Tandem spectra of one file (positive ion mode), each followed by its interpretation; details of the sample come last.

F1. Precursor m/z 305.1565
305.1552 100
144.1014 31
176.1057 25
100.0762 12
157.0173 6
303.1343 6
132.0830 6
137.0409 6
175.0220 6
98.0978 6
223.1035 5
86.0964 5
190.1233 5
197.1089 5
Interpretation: Fragments with one fitting formula: 144.1014 C7H14NO2+, 86.0964 C5H12N+. RT 2.7 min.

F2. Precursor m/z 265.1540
120.0805 100 C8H10N+
103.0548 13 C8H7+
121.0847 8
220.1321 5 C13H18NO2+ loss of CH3NO
Interpretation: Likely Phenylalanylvaline, CC(C)C(NC(=O)C(N)Cc1ccccc1)C(=O)O or a close isomer (C14H20N2O3, [M+H]+). RT 1.7 min.
Structure candidates for C14H20N2O3 [M+H]+, most likely first: Phenylalanylvaline, CC(C)C(NC(=O)C(N)Cc1ccccc1)C(=O)O 0.76 | other 0.24

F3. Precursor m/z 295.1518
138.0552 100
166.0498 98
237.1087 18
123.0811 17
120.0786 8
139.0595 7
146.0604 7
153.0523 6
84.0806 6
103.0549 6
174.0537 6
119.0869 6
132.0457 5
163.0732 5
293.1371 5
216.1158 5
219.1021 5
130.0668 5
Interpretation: Fragments with one fitting formula: 84.0806 C5H10N+. RT 2.9 min.

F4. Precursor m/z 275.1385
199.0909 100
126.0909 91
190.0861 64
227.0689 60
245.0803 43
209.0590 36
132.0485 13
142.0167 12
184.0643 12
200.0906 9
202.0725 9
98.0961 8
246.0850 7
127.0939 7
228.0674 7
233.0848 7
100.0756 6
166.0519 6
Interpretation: Fragments with one fitting formula: 126.0909 C7H12NO+, 100.0756 C5H10NO+, 98.0961 C6H12N+. RT 1.0 min.

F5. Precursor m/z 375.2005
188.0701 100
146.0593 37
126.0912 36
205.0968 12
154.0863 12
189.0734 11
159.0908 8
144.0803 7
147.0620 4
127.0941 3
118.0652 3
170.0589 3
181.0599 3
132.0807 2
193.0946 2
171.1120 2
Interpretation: Tentative composition C18H31O8+. The call may need more than this one scan. Much of the strong signal is not assigned to this ion. RT 1.0 min.

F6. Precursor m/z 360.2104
201.1224 100 C9H17N2O3+
86.0964 37 C5H12N+
120.0804 35 C8H10N+
156.1022 27 C8H14NO2+
215.1382 21 C10H19N2O3+
183.1129 19 C9H15N2O2+
213.1226 19 C10H17N2O3+
141.1019 19 C7H13N2O+
70.0653 13 C4H8N+
91.0544 12 C7H7+
217.1353 12
184.0963 9 C9H14NO3+
177.0663 7 C9H9N2O2+
358.1983 7
155.1173 6 C8H15N2O+
132.1017 6 C6H14NO2+
88.0394 5 C3H6NO2+
289.1251 5
Interpretation: Tentatively Asp-Leu-Ile, CCC(C)C(NC(=O)C(CC(C)C)NC(=O)C(N)CC(=O)O)C(=O)O or a related isomer (C16H29N3O6, [M+H]+). RT 3.6 min.
Structure candidates for C16H29N3O6 [M+H]+, most likely first: Asp-Ile-Ile, CCC(C)C(NC(=O)C(NC(=O)C(N)CC(=O)O)C(C)CC)C(=O)O 0.11 | Asp-Leu-Ile, CCC(C)C(NC(=O)C(CC(C)C)NC(=O)C(N)CC(=O)O)C(=O)O 0.08 | Asp-Leu-Leu, CC(C)CC(NC(=O)C(CC(C)C)NC(=O)C(N)CC(=O)O)C(=O)O 0.07 | Asp-Ile-Leu, CCC(C)C(NC(=O)C(N)CC(=O)O)C(=O)NC(CC(C)C)C(=O)O 0.07 | other 0.67

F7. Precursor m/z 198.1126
121.0289 100 C7H5O2+ loss of C3H11NO
100.0752 18 C5H10NO+ loss of C5H6O2
81.0699 17 C6H9+
79.0545 11 C6H7+
123.0796 9 C8H11O+ loss of C2H5NO2
93.0335 7 C6H5O+
124.0821 7
91.0527 7
110.0710 6
84.0823 5
103.0552 5
120.9523 5
Interpretation: Tentative composition C10H16NO3+. This ion alone may not settle the call. RT 0.8 min.

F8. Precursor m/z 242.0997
148.0751 100 C9H10NO+ loss of H7NaO4
84.0452 77
116.0708 66 C5H10NO2+
70.0657 32 C4H8N+
242.0981 28 precursor
86.0963 25 C5H12N+
227.1023 24
128.0015 23
121.0648 21 C8H9O+
130.0650 15 C9H8N+
178.0850 14
146.0097 14
120.0803 13 C8H10N+
132.1033 12
166.0853 11 C9H12NO2+ loss of H5NaO3
95.0476 11
100.0756 11 C5H10NO+
110.0605 11 C6H8NO+
Interpretation: Tentatively pantothenic acid, CC(C)(CO)C(O)C(=O)NCCC(=O)O (C9H17NO5, [M+Na]+). This ion alone may not settle the call. RT 0.6 min.

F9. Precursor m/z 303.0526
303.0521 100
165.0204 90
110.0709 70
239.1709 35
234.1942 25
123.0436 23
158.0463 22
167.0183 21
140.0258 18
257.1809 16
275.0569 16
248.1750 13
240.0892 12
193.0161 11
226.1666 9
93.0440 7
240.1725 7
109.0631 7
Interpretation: Losses from the precursor: CO to 275.0569. Fragments with one fitting formula: 123.0436 C7H7O2+, 93.0440 C5H5N2+. RT 3.5 min.

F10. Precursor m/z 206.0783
206.0783 100 precursor
123.0682 61 C7H9NO+•
94.0652 21 C6H8N+
95.0732 12
124.0748 6 C7H10NO+ loss of C2H3NaO2
105.0701 4 C8H9+
96.0779 3
105.0416 3
117.0656 3
Interpretation: Tentative composition C9H13NNaO3+. This ion alone may not settle the call. RT 3.0 min.

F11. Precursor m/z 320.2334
114.0910 100 C6H12NO+
320.2334 35 precursor
176.1064 34 C11H14NO+
120.0807 30 C8H10N+
190.1231 28 C12H16NO+
129.1018 24 C6H13N2O+
110.0705 14 C5H8N3+
115.0950 12
86.0599 11 C4H8NO+
84.0821 10
303.2045 9
91.0532 8 C7H7+
136.0746 6 C8H10NO+
302.2203 6
183.0645 6
247.1789 5
130.0861 5 C6H12NO2+
177.0927 5
Interpretation: Likely formula C18H29N3O2 ([M+H]+, ion C18H30N3O2+). RT 3.3 min.

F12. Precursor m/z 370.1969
324.1919 100 C16H26N3O4+ loss of CH2O2
370.1950 63 precursor
110.0715 57 C5H8N3+
325.1895 16
306.1814 14 C16H24N3O3+ loss of CH2O2 + H2O
326.2033 12
84.0801 8 C5H10N+
309.1838 7
86.0973 7
194.1153 6
222.1129 6 C12H16NO3+
156.0747 6
93.0435 6
298.1848 5
134.0574 4
137.0953 4 C9H13O+
130.1039 4
105.0695 4 C8H9+
Interpretation: Likely formula C17H27N3O6 ([M+H]+, ion C17H28N3O6+). RT 2.7 min.
Structure candidates for C17H27N3O6 [M+H]+, most likely first: O=C(O)CCCCCCCCC(O)C(=O)NC(Cc1cnc[nH]1)C(=O)O (in silico) 0.09 | O=C(O)CCCCCCCC(O)CC(=O)NC(Cc1cnc[nH]1)C(=O)O (in silico) 0.05 | other 0.86

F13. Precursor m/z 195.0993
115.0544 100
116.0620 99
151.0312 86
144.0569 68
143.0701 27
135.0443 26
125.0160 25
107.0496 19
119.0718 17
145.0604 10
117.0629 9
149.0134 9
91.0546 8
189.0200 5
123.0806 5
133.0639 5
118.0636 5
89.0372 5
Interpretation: Fragments with one fitting formula: 143.0701 C7H11O3+, 123.0806 C8H11O+. RT 1.6 min.

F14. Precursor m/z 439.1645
130.0654 100 C9H8N+
175.0857 63 C10H11N2O+
157.0742 54
227.0816 34 C13H11N2O2+
158.0592 33 C10H8NO+
334.1176 32 C19H16N3O3+
437.1956 32
185.0698 30
129.1026 26 C6H13N2O+
262.1182 25 C13H16N3O3+
120.0807 24 C8H10N+
255.0750 22
159.0928 22
116.0697 19 C5H10NO2+
110.0710 19 C5H8N3+
217.0985 18
203.0819 16 C11H11N2O2+
361.2051 16
Interpretation: Likely formula C19H26N4O6S ([M+H]+, ion C19H27N4O6S+). A better scan would help confirm this. RT 3.3 min.
Structure candidates for C19H26N4O6S [M+H]+, most likely first: CSCCC(NC(=O)C(CC1(O)C=Nc2ccccc21)NC(=O)C(N)CO)C(=O)O (in silico) 0.10 | other 0.90

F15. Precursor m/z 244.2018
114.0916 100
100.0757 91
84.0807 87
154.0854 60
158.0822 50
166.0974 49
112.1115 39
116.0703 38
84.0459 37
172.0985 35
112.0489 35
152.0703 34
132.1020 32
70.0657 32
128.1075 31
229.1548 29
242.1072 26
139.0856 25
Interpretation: Composition C12H26N3O2+; not identified further. A better scan would help confirm this. RT 0.3 min.

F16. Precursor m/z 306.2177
100.0753 100 C5H10NO+
190.1221 62 C12H16NO+
306.2190 48 precursor
176.1059 25 C11H14NO+
289.1933 25
123.0804 20 C8H11O+
288.2087 13
72.0814 10 C4H10N+
91.0544 10 C7H7+
251.1221 10
120.0807 9 C8H10N+
101.0759 8
247.1815 8
210.1192 8
151.0309 8
163.1096 7
121.0999 7 C9H13+
139.0003 7
Interpretation: Likely formula C17H27N3O2 ([M+H]+, ion C17H28N3O2+). RT 2.6 min.

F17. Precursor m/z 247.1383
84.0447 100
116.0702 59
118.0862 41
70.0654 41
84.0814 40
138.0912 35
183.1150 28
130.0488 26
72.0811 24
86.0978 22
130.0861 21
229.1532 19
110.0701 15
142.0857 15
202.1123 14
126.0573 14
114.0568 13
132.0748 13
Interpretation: Fragments with one fitting formula: 142.0857 C7H12NO2+, 130.0861 C6H12NO2+, 118.0862 C5H12NO2+, 116.0702 C5H10NO2+. RT 0.3 min.

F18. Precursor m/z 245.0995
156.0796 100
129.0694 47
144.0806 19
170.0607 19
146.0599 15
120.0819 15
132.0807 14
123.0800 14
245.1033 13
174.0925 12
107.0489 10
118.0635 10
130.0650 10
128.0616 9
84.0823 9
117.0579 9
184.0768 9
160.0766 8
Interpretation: Fragments with one fitting formula: 129.0694 C10H9+, 107.0489 C7H7O+. RT 1.4 min.

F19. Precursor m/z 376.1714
188.0703 100 C11H10NO2+
146.0593 40 C9H8NO+
126.0911 31 C7H12NO+
193.0944 22
189.0743 20
144.0802 14 C10H10N+
86.0959 11 C5H12N+
205.0972 10 C11H13N2O2+
217.0834 10
227.0688 9
102.0547 9 C4H8NO2+
154.0858 8 C8H12NO2+
245.0799 8 C14H13O4+
132.1010 7 C6H14NO2+
201.1216 7
199.0673 6
159.0888 6
132.0826 6
Interpretation: Tentative composition C15H26N3O8+. The call may need more than this one scan. RT 1.0 min.
Structure candidates for C15H25N3O8 [M+H]+, most likely first: Val-Glu-Glu, CC(C)C(N)C(=O)NC(CCC(=O)O)C(=O)NC(CCC(=O)O)C(=O)O 0.10 | other 0.90

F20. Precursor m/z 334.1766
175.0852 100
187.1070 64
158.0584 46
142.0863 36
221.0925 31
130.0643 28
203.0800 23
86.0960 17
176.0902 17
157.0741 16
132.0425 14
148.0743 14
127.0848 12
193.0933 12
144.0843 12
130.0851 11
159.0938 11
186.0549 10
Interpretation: Fragments with one fitting formula: 142.0863 C7H12NO2+, 130.0643 C9H8N+, 86.0960 C5H12N+. RT 1.1 min.

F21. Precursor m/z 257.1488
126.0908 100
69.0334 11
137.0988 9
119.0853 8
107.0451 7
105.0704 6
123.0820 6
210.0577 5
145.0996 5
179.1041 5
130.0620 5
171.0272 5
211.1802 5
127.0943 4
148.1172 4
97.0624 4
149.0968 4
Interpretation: Fragments with one fitting formula: 126.0908 C7H12NO+, 119.0853 C9H11+, 69.0334 C4H5O+. Candidate ion formulas, none certain: C12H21N2O4+, score 0.13. RT 2.9 min.

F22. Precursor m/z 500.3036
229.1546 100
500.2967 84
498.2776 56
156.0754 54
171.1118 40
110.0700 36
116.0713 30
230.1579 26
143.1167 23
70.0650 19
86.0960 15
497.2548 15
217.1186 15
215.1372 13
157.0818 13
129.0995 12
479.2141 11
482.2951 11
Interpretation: Fragments with one fitting formula: 86.0960 C5H12N+, 70.0650 C4H8N+. RT 3.4 min.

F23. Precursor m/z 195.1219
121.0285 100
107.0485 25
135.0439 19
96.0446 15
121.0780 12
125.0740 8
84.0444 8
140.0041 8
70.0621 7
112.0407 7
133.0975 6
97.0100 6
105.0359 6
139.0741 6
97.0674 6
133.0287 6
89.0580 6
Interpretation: Fragments with one fitting formula: 84.0444 C4H6NO+. RT 0.6 min.

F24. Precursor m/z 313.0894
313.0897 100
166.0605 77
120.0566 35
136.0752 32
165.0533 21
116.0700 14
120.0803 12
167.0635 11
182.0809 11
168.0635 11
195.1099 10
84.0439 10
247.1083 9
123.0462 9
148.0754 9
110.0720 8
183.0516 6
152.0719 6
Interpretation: Fragments with one fitting formula: 136.0752 C8H10NO+, 120.0803 C8H10N+, 116.0700 C5H10NO2+, 84.0439 C4H6NO+. RT 0.4 min.

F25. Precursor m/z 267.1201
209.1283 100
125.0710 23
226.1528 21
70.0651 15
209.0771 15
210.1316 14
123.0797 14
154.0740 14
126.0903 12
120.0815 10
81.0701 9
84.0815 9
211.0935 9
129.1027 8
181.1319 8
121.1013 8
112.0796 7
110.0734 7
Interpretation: Fragments with one fitting formula: 125.0710 C6H9N2O+, 121.1013 C9H13+, 81.0701 C6H9+, 70.0651 C4H8N+. RT 1.3 min.

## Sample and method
Organism: Homo sapiens
Instrument: maXis
Study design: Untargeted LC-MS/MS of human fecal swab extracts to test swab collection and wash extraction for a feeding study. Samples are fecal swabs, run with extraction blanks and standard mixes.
Material: feces (swab extract)
Method: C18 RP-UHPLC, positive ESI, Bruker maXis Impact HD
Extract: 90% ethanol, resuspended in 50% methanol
Title: feeding study
